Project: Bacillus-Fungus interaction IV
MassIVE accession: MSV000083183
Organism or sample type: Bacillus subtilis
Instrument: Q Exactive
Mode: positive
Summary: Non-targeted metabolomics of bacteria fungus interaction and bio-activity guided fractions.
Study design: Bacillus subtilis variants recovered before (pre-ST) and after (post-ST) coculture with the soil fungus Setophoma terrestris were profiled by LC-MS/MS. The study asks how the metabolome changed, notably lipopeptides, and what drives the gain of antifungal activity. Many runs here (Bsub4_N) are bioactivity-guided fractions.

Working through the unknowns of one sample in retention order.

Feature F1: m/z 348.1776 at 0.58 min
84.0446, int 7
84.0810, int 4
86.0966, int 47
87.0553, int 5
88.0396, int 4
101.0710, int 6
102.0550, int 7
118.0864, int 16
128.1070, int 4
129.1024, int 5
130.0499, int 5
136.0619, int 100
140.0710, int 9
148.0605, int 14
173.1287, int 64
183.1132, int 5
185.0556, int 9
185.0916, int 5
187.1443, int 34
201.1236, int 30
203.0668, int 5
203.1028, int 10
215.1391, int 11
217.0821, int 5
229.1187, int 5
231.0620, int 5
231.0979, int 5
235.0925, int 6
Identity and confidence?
Likely formula C14H25N3O7 ([M+H]+, ion C14H26N3O7+). Class: Polypeptides. (p = 0.99).
Annotated peaks: 84.0446 C4H6NO+ | 86.0966 C5H12N+ | 87.0553 C3H7N2O+ | 88.0396 C3H6NO2+ | 101.0710 C4H9N2O+ | 102.0550 C4H8NO2+ | 118.0864 C5H12NO2+ | 129.1024 C6H13N2O+ | 130.0499 C5H8NO3+ | 140.0710 C7H10NO2+ | 148.0605 C5H10NO4+ | 173.1287 C8H17N2O2+ (loss of C6H9NO5) | 183.1132 C9H15N2O2+ (loss of C5H11NO5) | 185.0556 C7H9N2O4+ (loss of C7H17NO3) | 185.0916 C8H13N2O3+ (loss of C6H13NO4) | 187.1443 C9H19N2O2+ (loss of C5H7NO5) | 201.1236 C9H17N2O3+ (loss of C5H9NO4) | 203.0668 C7H11N2O5+ (loss of C7H15NO2) | 203.1028 C8H15N2O4+ (loss of C6H11NO3) | 215.1391 C10H19N2O3+ (loss of C4H7NO4) | 217.0821 C8H13N2O5+ (loss of C6H13NO2) | 229.1187 C10H17N2O4+ (loss of C4H9NO3) | 231.0620 C8H11N2O6+ (loss of C6H15NO) | 231.0979 C9H15N2O5+ (loss of C5H11NO2) | 235.0925 C8H15N2O6+ (loss of C6H11NO)

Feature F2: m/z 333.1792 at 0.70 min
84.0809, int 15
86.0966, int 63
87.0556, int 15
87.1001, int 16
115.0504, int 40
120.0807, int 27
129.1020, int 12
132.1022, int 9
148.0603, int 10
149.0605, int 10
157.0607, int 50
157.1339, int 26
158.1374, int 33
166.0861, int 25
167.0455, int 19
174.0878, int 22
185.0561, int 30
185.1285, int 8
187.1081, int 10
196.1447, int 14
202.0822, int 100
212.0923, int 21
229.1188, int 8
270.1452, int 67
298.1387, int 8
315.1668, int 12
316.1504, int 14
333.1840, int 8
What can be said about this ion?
Formula candidates: C13H25N4O6+ 0.33. Small ions: 157.0607 C6H9N2O3+, 120.0807 C8H10N+, 115.0504 C4H7N2O2+, 87.0556 C3H7N2O+, 86.0966 C5H12N+, 84.0809 C5H10N+.

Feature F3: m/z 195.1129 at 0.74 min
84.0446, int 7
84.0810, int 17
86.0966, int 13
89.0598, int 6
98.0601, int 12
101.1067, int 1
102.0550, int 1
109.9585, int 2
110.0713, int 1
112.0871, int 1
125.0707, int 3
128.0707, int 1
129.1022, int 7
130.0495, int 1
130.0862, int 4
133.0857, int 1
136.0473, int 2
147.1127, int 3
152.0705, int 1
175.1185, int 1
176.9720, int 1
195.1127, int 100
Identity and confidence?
Best ion formula, uncertain: C10H15N2O2+. This scan alone may not settle the call. (p = 0.89).
Annotated peaks: 84.0446 C4H6NO+ (loss of C6H9NO) | 84.0810 C5H10N+ (loss of C5H5NO2) | 86.0966 C5H12N+ (loss of C5H3NO2) | 98.0601 C5H8NO+ (loss of C5H7NO) | 102.0550 C4H8NO2+ (loss of C6H7N) | 125.0707 C6H9N2O+ (loss of C4H6O) | 129.1022 C6H13N2O+ (loss of C4H2O) | 130.0862 C6H12NO2+ (loss of C4H3N) | 195.1127 C10H15N2O2+ precursor

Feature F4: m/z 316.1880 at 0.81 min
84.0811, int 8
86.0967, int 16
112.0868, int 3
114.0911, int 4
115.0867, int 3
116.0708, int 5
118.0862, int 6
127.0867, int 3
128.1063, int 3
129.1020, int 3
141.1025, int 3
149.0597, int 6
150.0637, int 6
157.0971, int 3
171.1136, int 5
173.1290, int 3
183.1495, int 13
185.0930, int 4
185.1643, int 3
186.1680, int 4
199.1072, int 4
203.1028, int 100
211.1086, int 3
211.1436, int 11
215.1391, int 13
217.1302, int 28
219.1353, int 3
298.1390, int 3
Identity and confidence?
Tentatively Ile-Pro-Ser, CCC(C)C(N)C(=O)N1CCCC1C(=O)NC(CO)C(=O)O or a related isomer (C14H25N3O5, [M+H]+). (p = 0.52).
Annotated peaks: 84.0811 C5H10N+ | 86.0967 C5H12N+ | 114.0911 C6H12NO+ | 116.0708 C5H10NO2+ | 118.0862 C5H12NO2+ (loss of C9H14N2O3) | 149.0597 C9H9O2+ (loss of C5H17N3O3) | 171.1136 C8H15N2O2+ (loss of C6H11NO3) | 183.1495 C10H19N2O+ (loss of C4H7NO4) | 203.1028 C8H15N2O4+ (loss of C6H11NO) | 211.1436 C11H19N2O2+ (loss of C3H7NO3) | 215.1391 C10H19N2O3+ (loss of C4H7NO2)
Chance of each structure for C14H25N3O5 [M+H]+: 0.25 Ile-Pro-Ser, CCC(C)C(N)C(=O)N1CCCC1C(=O)NC(CO)C(=O)O | 0.20 Leu-Pro-Ser, CC(C)CC(N)C(=O)N1CCCC1C(=O)NC(CO)C(=O)O | 0.55 other

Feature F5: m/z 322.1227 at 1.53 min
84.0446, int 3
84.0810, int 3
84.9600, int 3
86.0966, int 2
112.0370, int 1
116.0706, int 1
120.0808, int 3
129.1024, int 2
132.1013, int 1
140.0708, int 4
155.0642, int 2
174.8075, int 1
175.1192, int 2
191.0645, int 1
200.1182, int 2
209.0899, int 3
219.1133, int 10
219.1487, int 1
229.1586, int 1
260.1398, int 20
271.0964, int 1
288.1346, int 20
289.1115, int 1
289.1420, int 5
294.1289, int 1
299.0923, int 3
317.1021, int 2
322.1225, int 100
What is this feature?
Formula candidates: C15H20N3O3S+ 0.47. Neutral losses: H2S to 288.1346. Small ions: 120.0808 C8H10N+, 116.0706 C5H10NO2+, 86.0966 C5H12N+, 84.0810 C5H10N+, 84.0446 C4H6NO+.

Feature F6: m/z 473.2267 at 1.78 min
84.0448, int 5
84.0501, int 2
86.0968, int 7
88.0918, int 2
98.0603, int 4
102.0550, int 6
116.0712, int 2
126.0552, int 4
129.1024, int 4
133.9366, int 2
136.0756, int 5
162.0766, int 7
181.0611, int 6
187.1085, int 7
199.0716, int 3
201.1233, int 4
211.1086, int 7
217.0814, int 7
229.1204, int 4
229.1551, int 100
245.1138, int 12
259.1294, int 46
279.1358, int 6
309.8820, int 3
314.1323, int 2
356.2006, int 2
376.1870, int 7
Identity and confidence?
Small ions: 102.0550 C4H8NO2+, 86.0968 C5H12N+, 84.0448 C4H6NO+.

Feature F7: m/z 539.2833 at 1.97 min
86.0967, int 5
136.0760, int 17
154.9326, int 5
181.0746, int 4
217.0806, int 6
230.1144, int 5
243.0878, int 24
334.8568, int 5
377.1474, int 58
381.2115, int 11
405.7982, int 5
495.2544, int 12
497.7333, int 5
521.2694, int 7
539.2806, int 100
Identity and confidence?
Best ion formula, uncertain: C24H39N6O8+. Another ion of the same compound would help confirm this. (p = 0.89).
Annotated peaks: 86.0967 C5H12N+ | 136.0760 C8H10NO+ | 217.0806 C6H11N5O4+• | 230.1144 C9H16N3O4+ | 495.2544 C22H35N6O7+ (loss of C2H4O) | 521.2694 C24H37N6O7+ (loss of H2O) | 539.2806 C24H39N6O8+ precursor

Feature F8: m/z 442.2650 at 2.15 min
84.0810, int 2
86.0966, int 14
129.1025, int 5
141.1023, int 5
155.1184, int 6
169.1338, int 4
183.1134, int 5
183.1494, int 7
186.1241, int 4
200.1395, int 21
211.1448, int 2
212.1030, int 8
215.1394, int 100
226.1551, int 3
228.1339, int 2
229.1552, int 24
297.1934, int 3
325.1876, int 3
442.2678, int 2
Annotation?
Best ion formula, uncertain: C20H36N5O6+. (p = 0.62).
Annotated peaks: 86.0966 C5H12N+ | 129.1025 C6H13N2O+ | 141.1023 C7H13N2O+ | 155.1184 C8H15N2O+ | 183.1134 C9H15N2O2+ | 183.1494 C10H19N2O+ | 200.1395 C9H18N3O2+ | 212.1030 C9H14N3O3+ | 215.1394 C10H19N2O3+ | 229.1552 C11H21N2O3+ | 442.2678 C20H36N5O6+ precursor

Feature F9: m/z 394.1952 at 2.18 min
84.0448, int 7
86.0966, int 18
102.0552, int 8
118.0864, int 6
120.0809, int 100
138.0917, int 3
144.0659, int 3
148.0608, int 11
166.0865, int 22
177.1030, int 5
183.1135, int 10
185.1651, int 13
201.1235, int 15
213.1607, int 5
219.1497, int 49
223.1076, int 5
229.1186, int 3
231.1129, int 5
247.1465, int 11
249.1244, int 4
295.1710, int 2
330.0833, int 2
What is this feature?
Tentatively Val-Phe-Glu, CC(C)C(N)C(=O)NC(Cc1ccccc1)C(=O)NC(CCC(=O)O)C(=O)O or a related isomer (C19H27N3O6, [M+H]+). Class: Polypeptides. (p = 0.66).
Annotated peaks: 84.0448 C4H6NO+ | 86.0966 C5H12N+ | 102.0552 C4H8NO2+ | 118.0864 C5H12NO2+ | 120.0809 C8H10N+ | 148.0608 C5H10NO4+ | 166.0865 C9H12NO2+ | 177.1030 C10H13N2O+ | 183.1135 C9H15N2O2+ | 185.1651 C10H21N2O+ | 201.1235 C9H17N2O3+ (loss of C10H11NO3) | 213.1607 C11H21N2O2+ (loss of C8H7NO4) | 219.1497 C13H19N2O+ (loss of C6H9NO5) | 223.1076 C11H15N2O3+ (loss of C8H13NO3) | 231.1129 C13H15N2O2+ (loss of C6H13NO4)
Chance of each structure for C19H27N3O6 [M+H]+: 0.66 Val-Phe-Glu, CC(C)C(N)C(=O)NC(Cc1ccccc1)C(=O)NC(CCC(=O)O)C(=O)O | 0.04 Phe-Val-Glu, CC(C)C(NC(=O)C(N)Cc1ccccc1)C(=O)NC(CCC(=O)O)C(=O)O | 0.30 other

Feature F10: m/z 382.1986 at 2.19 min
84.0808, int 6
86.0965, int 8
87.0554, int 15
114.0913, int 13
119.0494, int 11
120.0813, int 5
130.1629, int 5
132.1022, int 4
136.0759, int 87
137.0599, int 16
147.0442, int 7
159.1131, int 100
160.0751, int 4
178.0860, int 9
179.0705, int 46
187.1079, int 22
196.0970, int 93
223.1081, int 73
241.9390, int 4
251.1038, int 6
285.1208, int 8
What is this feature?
Best ion formula, uncertain: C18H28N3O6+. (p = 0.68).
Annotated peaks: 84.0808 C5H10N+ | 86.0965 C5H12N+ | 87.0554 C3H7N2O+ | 114.0913 C6H12NO+ | 119.0494 C8H7O+ | 120.0813 C8H10N+ | 132.1022 C6H14NO2+ | 136.0759 C8H10NO+ | 137.0599 C8H9O2+ | 147.0442 C9H7O2+ | 159.1131 C7H15N2O2+ | 160.0751 C10H10NO+ | 178.0860 C10H12NO2+ | 179.0705 C10H11O3+ | 187.1079 C8H15N2O3+ (loss of C10H13NO3) | 196.0970 C10H14NO3+ (loss of C8H14N2O3) | 223.1081 C11H15N2O3+ (loss of C7H13NO3) | 251.1038 C12H15N2O4+ (loss of C6H13NO2)
Chance of each structure for C18H27N3O6 [M+H]+: 0.24 Tyr-Ser-Leu, CC(C)CC(NC(=O)C(CO)NC(=O)C(N)Cc1ccc(O)cc1)C(=O)O | 0.06 Ser-Tyr-Leu, CC(C)CC(NC(=O)C(Cc1ccc(O)cc1)NC(=O)C(N)CO)C(=O)O | 0.06 Ser-Tyr-Ile, CCC(C)C(NC(=O)C(Cc1ccc(O)cc1)NC(=O)C(N)CO)C(=O)O | 0.64 other

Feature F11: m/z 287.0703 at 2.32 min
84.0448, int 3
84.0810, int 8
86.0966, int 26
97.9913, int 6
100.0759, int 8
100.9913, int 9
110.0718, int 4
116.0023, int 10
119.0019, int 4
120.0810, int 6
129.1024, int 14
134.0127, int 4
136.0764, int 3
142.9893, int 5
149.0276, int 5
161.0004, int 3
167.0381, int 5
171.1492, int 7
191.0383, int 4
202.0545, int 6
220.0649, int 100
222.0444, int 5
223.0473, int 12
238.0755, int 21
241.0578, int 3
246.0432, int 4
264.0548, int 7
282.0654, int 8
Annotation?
Small ions: 120.0810 C8H10N+, 86.0966 C5H12N+, 84.0810 C5H10N+.

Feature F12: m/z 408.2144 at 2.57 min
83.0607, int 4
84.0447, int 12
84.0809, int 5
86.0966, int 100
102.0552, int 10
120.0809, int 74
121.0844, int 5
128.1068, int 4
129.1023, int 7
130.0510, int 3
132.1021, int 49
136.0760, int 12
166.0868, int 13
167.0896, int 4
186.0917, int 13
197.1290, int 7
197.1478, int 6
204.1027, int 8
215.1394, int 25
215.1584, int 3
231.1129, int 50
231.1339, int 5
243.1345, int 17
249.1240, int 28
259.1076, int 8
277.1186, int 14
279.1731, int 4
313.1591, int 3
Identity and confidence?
Tentatively Glu-Ile-Phe, CCC(C)C(NC(=O)C(N)CCC(=O)O)C(=O)NC(Cc1ccccc1)C(=O)O or a related isomer (C20H29N3O6, [M+H]+). (p = 0.52).
Annotated peaks: 83.0607 C4H7N2+ | 84.0447 C4H6NO+ | 84.0809 C5H10N+ | 86.0966 C5H12N+ | 102.0552 C4H8NO2+ | 120.0809 C8H10N+ | 129.1023 C6H13N2O+ | 132.1021 C6H14NO2+ | 136.0760 C8H10NO+ | 166.0868 C9H12NO2+ | 186.0917 C12H12NO+ | 197.1290 C10H17N2O2+ | 204.1027 C12H14NO2+ | 215.1394 C10H19N2O3+ (loss of C10H11NO3) | 231.1129 C13H15N2O2+ (loss of C7H15NO4) | 231.1339 C10H19N2O4+ (loss of C10H11NO2) | 243.1345 C11H19N2O4+ (loss of C9H11NO2) | 249.1240 C13H17N2O3+ (loss of C7H13NO3) | 259.1076 C14H15N2O3+ (loss of C6H15NO3) | 277.1186 C14H17N2O4+ (loss of C6H13NO2)
Chance of each structure for C20H29N3O6 [M+H]+: 0.10 Glu-Phe-Ile, CCC(C)C(NC(=O)C(Cc1ccccc1)NC(=O)C(N)CCC(=O)O)C(=O)O | 0.07 Glu-Ile-Phe, CCC(C)C(NC(=O)C(N)CCC(=O)O)C(=O)NC(Cc1ccccc1)C(=O)O | 0.83 other

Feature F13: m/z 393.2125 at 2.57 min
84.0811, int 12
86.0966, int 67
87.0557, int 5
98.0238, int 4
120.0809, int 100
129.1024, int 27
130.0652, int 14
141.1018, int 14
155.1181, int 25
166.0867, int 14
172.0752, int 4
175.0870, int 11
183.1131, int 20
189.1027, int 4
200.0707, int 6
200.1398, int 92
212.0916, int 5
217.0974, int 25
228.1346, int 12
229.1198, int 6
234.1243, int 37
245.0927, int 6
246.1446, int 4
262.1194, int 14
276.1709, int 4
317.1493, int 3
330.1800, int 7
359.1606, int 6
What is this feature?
Tentatively Asn-Ile-Phe, CCC(C)C(NC(=O)C(N)CC(N)=O)C(=O)NC(Cc1ccccc1)C(=O)O or a related isomer (C19H28N4O5, [M+H]+). Class: Polypeptides. (p = 0.52).
Annotated peaks: 84.0811 C5H10N+ | 86.0966 C5H12N+ | 87.0557 C3H7N2O+ | 98.0238 C4H4NO2+ | 120.0809 C8H10N+ | 129.1024 C6H13N2O+ | 130.0652 C9H8N+ | 141.1018 C7H13N2O+ | 155.1181 C8H15N2O+ | 166.0867 C9H12NO2+ | 172.0752 C11H10NO+ | 175.0870 C10H11N2O+ | 183.1131 C9H15N2O2+ | 200.0707 C12H10NO2+ (loss of C7H19N3O3) | 200.1398 C9H18N3O2+ (loss of C10H11NO3) | 212.0916 C10H14NO4+ (loss of C9H15N3O) | 217.0974 C12H13N2O2+ (loss of C7H16N2O3) | 228.1346 C10H18N3O3+ (loss of C9H11NO2) | 229.1198 C10H17N2O4+ (loss of C9H12N2O) | 234.1243 C12H16N3O2+ (loss of C7H13NO3) | 245.0927 C13H13N2O3+ (loss of C6H16N2O2) | 246.1446 C10H20N3O4+ (loss of C9H9NO) | 262.1194 C13H16N3O3+ (loss of C6H13NO2) | 330.1800 C18H24N3O3+ (loss of CH5NO2)

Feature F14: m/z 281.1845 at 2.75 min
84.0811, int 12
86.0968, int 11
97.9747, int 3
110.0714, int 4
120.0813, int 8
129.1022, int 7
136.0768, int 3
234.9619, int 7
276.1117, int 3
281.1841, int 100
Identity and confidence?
Tentatively Leu-leu-ome, COC(=O)C(CC(C)C)NC(=O)C(N)CC(C)C or a related isomer (C13H26N2O3, [M+Na]+). Another ion of the same compound would help confirm this. (p = 0.60).
Annotated peaks: 84.0811 C5H10N+ (loss of C8H16NNaO3) | 86.0968 C5H12N+ (loss of C8H14NNaO3) | 120.0813 C8H10N+ (loss of C5H16NNaO3) | 129.1022 C6H13N2O+ (loss of C7H13NaO2) | 136.0768 C8H10NO+ (loss of C5H16NNaO2) | 281.1841 C13H26N2NaO3+ precursor

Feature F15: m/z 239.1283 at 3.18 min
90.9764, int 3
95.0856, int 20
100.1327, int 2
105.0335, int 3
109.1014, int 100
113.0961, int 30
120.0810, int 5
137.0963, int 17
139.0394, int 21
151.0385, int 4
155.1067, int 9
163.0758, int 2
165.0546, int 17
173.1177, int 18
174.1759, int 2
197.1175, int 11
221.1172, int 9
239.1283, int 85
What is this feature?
Likely formula C13H18O4 ([M+H]+, ion C13H19O4+). (p = 0.77).
Annotated peaks: 95.0856 C7H11+ (loss of C6H8O4) | 109.1014 C8H13+ (loss of C5H6O4) | 113.0961 C7H13O+ (loss of C6H6O3) | 137.0963 C9H13O+ (loss of C4H6O3) | 139.0394 C7H7O3+ (loss of C6H12O) | 151.0385 C8H7O3+ (loss of C5H12O) | 155.1067 C9H15O2+ (loss of C4H4O2) | 165.0546 C9H9O3+ (loss of C4H10O) | 173.1177 C9H17O3+ (loss of C4H2O) | 197.1175 C11H17O3+ (loss of C2H2O) | 221.1172 C13H17O3+ (loss of H2O) | 239.1283 C13H19O4+ precursor

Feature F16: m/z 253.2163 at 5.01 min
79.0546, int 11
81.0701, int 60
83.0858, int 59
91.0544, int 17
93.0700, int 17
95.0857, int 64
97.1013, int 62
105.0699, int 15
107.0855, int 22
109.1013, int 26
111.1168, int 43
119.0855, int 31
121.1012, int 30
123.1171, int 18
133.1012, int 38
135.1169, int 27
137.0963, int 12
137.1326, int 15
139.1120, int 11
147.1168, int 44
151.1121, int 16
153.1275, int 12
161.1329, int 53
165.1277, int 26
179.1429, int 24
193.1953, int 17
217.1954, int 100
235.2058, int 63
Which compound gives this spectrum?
Tentatively the lipid FA 16:1;O (C16H30O3, [M+H-H2O]+). (p = 0.52).
Annotated peaks: 79.0546 C6H7+ (loss of C10H22O2) | 81.0701 C6H9+ (loss of C10H20O2) | 83.0858 C6H11+ (loss of C10H18O2) | 91.0544 C7H7+ (loss of C9H22O2) | 93.0700 C7H9+ (loss of C9H20O2) | 95.0857 C7H11+ (loss of C9H18O2) | 97.1013 C7H13+ (loss of C9H16O2) | 105.0699 C8H9+ (loss of C8H20O2) | 107.0855 C8H11+ (loss of C8H18O2) | 109.1013 C8H13+ (loss of C8H16O2) | 111.1168 C8H15+ (loss of C8H14O2) | 119.0855 C9H11+ (loss of C7H18O2) | 121.1012 C9H13+ (loss of C7H16O2) | 123.1171 C9H15+ (loss of C7H14O2) | 133.1012 C10H13+ (loss of C6H16O2) | 135.1169 C10H15+ (loss of C6H14O2) | 137.0963 C9H13O+ (loss of C7H16O) | 137.1326 C10H17+ (loss of C6H12O2) | 139.1120 C9H15O+ (loss of C7H14O) | 151.1121 C10H15O+ (loss of C6H14O) | 153.1275 C10H17O+ (loss of C6H12O) | 165.1277 C11H17O+ (loss of C5H12O) | 179.1429 C12H19O+ (loss of C4H10O) | 193.1953 C14H25+ (loss of C2H4O2) | 217.1954 C16H25+ (loss of 2 H2O) | 235.2058 C16H27O+ (loss of H2O)

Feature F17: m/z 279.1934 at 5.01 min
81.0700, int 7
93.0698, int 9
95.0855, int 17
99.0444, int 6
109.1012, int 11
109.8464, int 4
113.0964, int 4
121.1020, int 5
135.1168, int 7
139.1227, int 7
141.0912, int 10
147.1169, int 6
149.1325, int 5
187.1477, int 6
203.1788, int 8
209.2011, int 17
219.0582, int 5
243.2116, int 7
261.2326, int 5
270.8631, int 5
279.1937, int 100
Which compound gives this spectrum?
Small ions: 109.1012 C8H13+, 99.0444 C5H7O2+, 95.0855 C7H11+, 81.0700 C6H9+.

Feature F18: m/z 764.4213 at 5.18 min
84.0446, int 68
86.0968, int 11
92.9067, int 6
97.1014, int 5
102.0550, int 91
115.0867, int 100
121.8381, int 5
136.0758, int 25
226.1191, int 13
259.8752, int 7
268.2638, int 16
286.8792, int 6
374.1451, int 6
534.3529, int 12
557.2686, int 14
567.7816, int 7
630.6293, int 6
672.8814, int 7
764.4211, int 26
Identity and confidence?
Small ions: 115.0867 C5H11N2O+, 102.0550 C4H8NO2+, 97.1014 C7H13+, 86.0968 C5H12N+, 84.0446 C4H6NO+.

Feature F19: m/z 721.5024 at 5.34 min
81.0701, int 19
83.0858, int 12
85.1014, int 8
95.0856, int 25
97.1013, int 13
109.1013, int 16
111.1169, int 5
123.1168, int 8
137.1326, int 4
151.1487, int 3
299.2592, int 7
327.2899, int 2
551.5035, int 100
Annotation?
Formula candidates: C38H74O10P+ 0.41; C40H69N2O9+ 0.13. Small ions: 123.1168 C9H15+, 111.1169 C8H15+, 109.1013 C8H13+, 97.1013 C7H13+, 95.0856 C7H11+, 85.1014 C6H13+, 83.0858 C6H11+, 81.0701 C6H9+.
